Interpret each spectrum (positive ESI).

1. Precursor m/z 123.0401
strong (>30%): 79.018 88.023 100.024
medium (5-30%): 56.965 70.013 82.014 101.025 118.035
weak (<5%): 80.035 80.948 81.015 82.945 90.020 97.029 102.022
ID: Probably not a sample metabolite as such: magnesium adduct ion, MgC4H7N2O+. This scan alone may not settle the call. It comes off at 13 s.

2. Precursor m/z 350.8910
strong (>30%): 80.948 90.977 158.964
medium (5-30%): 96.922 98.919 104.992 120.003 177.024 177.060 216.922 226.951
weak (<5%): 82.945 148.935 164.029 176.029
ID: Reads as inorganic or metal-containing ion. It comes off at 14 s.

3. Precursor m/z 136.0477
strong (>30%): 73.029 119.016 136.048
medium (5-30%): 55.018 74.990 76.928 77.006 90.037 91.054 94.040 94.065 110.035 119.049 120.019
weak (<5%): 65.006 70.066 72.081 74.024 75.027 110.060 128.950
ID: The ion is C4H7N3NaO+. This ion alone may not settle the call. Some main peaks are unassigned, so the spectrum may be mixed. It comes off at 16 s.

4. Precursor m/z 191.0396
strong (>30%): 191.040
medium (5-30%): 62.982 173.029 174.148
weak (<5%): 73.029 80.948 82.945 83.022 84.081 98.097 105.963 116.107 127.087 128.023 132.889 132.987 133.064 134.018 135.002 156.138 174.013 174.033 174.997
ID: Precursor loses H2O to 173.029. It comes off at 16 s.

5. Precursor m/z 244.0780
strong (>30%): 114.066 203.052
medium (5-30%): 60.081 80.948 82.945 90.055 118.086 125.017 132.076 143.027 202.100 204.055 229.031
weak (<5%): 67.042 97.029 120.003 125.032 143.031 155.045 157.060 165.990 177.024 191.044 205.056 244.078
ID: Fragments with one fitting formula: 118.086 C5H12NO2+, 90.055 C3H8NO2+. It comes off at 16 s.

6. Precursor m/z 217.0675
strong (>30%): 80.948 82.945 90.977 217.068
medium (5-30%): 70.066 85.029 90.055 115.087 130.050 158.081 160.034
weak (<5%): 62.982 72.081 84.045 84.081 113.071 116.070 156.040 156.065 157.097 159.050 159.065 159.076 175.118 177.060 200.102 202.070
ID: Tentative composition C7H14NaO6+. This spectrum alone may not be enough to confirm it. Some main peaks are unassigned, so the spectrum may be mixed. It comes off at 17 s.

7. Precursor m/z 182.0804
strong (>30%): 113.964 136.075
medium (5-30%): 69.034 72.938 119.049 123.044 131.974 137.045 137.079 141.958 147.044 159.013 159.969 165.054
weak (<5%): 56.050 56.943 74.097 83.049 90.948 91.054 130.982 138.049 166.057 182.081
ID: The ion is C9H12NO3+. Some main peaks are unassigned, so the spectrum may be mixed. It comes off at 17 s.

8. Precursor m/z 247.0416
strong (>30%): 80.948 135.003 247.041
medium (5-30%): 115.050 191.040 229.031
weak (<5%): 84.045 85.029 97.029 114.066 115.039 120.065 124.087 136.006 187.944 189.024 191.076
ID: Precursor loses H2O to 229.031. It comes off at 18 s.

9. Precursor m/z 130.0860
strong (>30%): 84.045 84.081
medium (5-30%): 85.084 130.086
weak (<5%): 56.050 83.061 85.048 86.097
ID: Tentatively Pipecolic acid, O=C(O)C1CCCCN1 (C6H11NO2, [M+H]+). Class: Carboxylic acids and derivatives. It comes off at 19 s.
Peak formulas, by exact mass: 84.045 C4H6NO+ loss of C2H6O | 84.081 C5H10N+ loss of CH2O2 | 86.097 C5H12N+ loss of CO2 | 130.086 C6H12NO2+ (precursor)
Ranked candidates for C6H11NO2 [M+H]+: Pipecolic acid, O=C(O)C1CCCCN1, p=69% | something else, p=31%

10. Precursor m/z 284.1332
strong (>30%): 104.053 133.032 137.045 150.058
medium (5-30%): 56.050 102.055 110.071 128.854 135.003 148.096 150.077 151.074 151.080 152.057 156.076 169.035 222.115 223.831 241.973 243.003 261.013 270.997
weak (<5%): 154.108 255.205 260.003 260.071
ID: Fragments with one fitting formula: 156.076 C6H10N3O2+, 150.077 C6H8N5+, 148.096 C6H14NO3+, 137.045 C5H5N4O+, 110.071 C5H8N3+, 102.055 C4H8NO2+. It comes off at 19 s.

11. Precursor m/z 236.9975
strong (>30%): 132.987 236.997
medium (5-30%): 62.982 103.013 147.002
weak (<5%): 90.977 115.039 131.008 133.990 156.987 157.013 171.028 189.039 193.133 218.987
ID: Reads as inorganic or metal-containing ion. This scan alone may not settle the call. It comes off at 20 s.

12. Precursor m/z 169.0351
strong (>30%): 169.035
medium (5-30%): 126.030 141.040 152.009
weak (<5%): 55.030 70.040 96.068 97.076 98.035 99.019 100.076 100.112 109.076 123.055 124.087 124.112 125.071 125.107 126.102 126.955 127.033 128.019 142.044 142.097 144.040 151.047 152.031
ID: Likely Uric acid, O=c1[nH]c(=O)c2[nH]c(O)nc2[nH]1 (C5H4N4O3, [M+H]+). Class: Imidazopyrimidines. It comes off at 20 s.
Peak formulas, by exact mass: 55.030 C2H3N2+ | 98.035 C3H4N3O+ loss of C2HNO2 | 99.019 C3H3N2O2+ loss of C2H2N2O | 126.030 C4H4N3O2+ loss of HNCO | 141.040 C4H5N4O2+ loss of CO | 169.035 C5H5N4O3+ (precursor)
Ranked candidates for C5H4N4O3 [M+H]+: Uric acid, O=c1[nH]c(=O)c2[nH]c(O)nc2[nH]1, p=85% | 2,4-dihydro-1H-pyrazolo[4,3-d]pyrimidine-3,5,7-trione, O=c1[nH]c(=O)c2[nH][nH]c(=O)c2[nH]1, p=4% | something else, p=11%

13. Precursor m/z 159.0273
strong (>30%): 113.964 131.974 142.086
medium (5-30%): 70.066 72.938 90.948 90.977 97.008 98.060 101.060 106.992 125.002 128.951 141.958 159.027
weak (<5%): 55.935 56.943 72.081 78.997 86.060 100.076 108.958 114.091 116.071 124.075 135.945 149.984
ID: Reads as inorganic or metal-containing ion. This scan alone may not settle the call. It comes off at 20 s.

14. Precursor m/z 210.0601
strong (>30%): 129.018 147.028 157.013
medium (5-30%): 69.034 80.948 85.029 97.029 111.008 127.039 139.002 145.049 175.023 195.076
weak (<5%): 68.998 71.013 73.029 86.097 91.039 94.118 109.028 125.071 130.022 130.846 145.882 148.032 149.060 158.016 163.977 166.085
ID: Likely Citric acid, O=C(O)CC(O)(CC(=O)O)C(=O)O (C6H8O7, [M+NH4]+). Class: Carboxylic acids and derivatives. It comes off at 20 s.
Peak formulas, by exact mass: 68.998 C3HO2+ | 69.034 C4H5O+ | 85.029 C4H5O2+ | 97.029 C5H5O2+ | 111.008 C5H3O3+ loss of CH9NO4 | 129.018 C5H5O4+ loss of CH7NO3 | 147.028 C5H7O5+ loss of CH5NO2 | 157.013 C6H5O5+ loss of 2 H2O + NH3 | 175.023 C6H7O6+ loss of H2O + NH3
Ranked candidates for C6H8O7 [M+NH4]+: Citric acid, O=C(O)CC(O)(CC(=O)O)C(=O)O, p=89% | something else, p=11%

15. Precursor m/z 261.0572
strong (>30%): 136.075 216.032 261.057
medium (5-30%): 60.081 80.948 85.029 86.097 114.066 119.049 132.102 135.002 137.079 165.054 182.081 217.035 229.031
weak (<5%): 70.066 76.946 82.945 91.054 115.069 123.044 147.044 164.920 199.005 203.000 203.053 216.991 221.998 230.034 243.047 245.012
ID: Precursor loses CH4O to 229.031. Fragments with one fitting formula: 85.029 C4H5O2+. It comes off at 21 s.

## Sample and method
Organism: Homo sapiens
Acquired on: Q Exactive
Material: blood plasma
Project: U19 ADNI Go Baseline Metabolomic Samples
